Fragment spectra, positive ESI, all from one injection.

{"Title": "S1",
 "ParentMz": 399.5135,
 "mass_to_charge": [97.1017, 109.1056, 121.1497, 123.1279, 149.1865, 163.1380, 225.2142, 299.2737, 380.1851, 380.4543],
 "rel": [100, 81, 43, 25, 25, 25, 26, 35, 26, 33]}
Fragments with one fitting formula: 97.1017 C7H13+. Observed at 9.6 min.

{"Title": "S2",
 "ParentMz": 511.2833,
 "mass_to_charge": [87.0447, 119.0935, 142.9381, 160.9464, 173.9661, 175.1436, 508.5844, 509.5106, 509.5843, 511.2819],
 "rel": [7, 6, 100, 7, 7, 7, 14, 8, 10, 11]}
Not annotated. Observed at 9.6 min.

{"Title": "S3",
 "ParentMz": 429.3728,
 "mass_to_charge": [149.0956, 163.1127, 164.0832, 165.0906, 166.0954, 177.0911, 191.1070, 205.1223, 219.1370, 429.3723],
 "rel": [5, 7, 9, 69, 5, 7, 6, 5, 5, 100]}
C29H49O2+; most likely C29H48O2 as [M+H]+. No structure assigned. Observed at 9.6 min.
Assigned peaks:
  149.0956 = C10H13O+
  163.1127 = C11H15O+
  164.0832 = C10H12O2+•
  165.0906 = C10H13O2+
  177.0911 = C11H13O2+
  191.1070 = C12H15O2+
  205.1223 = C13H17O2+
  219.1370 = C14H19O2+
  429.3723 = C29H49O2+ precursor
Structure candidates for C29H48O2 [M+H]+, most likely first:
  C=C(C)CCCC(C)CCCC(C)CCCC1(C)CCc2c(C)c(O)c(C)c(C)c2O1, p=0.30
  C=C(C)C(CCC(C)CCCC(C)C)CCC1(C)CCc2c(C)c(O)c(C)c(C)c2O1, p=0.03
  other, p=0.67

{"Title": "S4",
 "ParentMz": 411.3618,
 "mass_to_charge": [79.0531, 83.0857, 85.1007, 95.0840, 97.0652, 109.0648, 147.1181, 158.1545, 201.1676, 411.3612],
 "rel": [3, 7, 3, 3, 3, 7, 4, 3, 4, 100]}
Composition C29H47O+; not identified further. This scan alone may not settle the call. Observed at 9.6 min.

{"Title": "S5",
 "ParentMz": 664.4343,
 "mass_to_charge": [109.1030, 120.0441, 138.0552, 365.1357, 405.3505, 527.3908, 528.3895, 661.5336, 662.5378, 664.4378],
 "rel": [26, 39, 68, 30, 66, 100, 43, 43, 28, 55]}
Tentative composition C44H58NO4+. This scan alone may not settle the call. Observed at 9.7 min.

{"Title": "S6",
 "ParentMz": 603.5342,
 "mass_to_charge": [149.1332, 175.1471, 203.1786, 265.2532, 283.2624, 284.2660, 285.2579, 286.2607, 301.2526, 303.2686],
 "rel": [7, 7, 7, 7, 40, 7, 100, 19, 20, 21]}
Tentative composition C39H71O4+. This spectrum alone may not be enough to confirm it. Observed at 9.7 min.
Assigned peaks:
  149.1332 = C11H17+
  175.1471 = C13H19+
  203.1786 = C15H23+
  265.2532 = C18H33O+
  283.2624 = C18H35O2+
  285.2579 = C21H33+
  301.2526 = C21H33O+
  303.2686 = C21H35O+

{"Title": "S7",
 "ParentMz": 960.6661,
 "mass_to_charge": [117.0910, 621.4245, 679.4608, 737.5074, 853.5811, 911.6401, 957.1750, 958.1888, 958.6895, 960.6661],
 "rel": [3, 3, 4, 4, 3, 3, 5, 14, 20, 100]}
Fragments with one fitting formula: 117.0910 C6H13O2+. Observed at 9.7 min.

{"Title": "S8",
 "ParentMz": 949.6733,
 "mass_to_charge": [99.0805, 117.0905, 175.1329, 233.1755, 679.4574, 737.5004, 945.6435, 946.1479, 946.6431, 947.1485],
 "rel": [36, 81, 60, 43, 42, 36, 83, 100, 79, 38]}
Fragments with one fitting formula: 99.0805 C6H11O+. Observed at 9.7 min.

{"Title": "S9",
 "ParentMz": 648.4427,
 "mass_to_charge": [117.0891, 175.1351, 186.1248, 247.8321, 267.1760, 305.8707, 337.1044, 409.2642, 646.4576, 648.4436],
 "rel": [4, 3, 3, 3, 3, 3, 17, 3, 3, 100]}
No confident match or formula. Observed at 9.7 min.

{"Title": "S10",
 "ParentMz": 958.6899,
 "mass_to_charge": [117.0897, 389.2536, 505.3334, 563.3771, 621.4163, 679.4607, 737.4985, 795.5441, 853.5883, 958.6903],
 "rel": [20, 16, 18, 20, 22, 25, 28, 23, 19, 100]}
No annotation. Observed at 9.7 min.

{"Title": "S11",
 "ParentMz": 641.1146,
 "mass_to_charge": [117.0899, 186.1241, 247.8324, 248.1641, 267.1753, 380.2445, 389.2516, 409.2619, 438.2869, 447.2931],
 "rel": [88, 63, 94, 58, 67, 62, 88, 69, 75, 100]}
Tentative composition C30H25O16+. This scan alone may not settle the call. Some main peaks are unassigned, so the spectrum may be mixed. Observed at 9.7 min.

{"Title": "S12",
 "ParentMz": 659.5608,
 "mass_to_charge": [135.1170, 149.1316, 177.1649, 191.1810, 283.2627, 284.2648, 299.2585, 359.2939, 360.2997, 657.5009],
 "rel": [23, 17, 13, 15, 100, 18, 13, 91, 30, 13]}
Tentative composition C42H75O5+. This scan alone may not settle the call. Observed at 9.7 min.
Assigned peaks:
  135.1170 = C10H15+
  149.1316 = C11H17+
  283.2627 = C18H35O2+
  299.2585 = C18H35O3+
  359.2939 = C24H39O2+

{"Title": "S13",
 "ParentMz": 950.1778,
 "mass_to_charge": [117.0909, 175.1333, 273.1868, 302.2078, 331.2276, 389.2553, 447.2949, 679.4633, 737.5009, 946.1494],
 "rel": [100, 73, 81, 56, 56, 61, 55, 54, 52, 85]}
Fragments with one fitting formula: 117.0909 C6H13O2+. Observed at 9.8 min.

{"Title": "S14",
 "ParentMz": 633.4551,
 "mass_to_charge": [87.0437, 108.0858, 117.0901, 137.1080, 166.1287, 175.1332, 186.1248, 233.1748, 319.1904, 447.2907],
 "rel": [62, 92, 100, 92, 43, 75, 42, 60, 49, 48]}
Fragments with one fitting formula: 87.0437 C4H7O2+. Observed at 9.8 min.

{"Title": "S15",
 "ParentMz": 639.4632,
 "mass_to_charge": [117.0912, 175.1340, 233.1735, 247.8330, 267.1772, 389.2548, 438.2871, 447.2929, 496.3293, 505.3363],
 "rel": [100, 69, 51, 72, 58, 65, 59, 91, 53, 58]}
Fragments with one fitting formula: 117.0912 C6H13O2+. Observed at 9.8 min.

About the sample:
Sample origin: Homo sapiens
Instrument: maXis
Preparation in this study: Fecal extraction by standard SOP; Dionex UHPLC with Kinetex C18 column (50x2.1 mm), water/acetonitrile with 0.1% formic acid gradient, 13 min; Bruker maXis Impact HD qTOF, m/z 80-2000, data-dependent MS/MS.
Material: feces
Study: Danone fermentation study
Keywords: fecal, fermentation, fermented foods
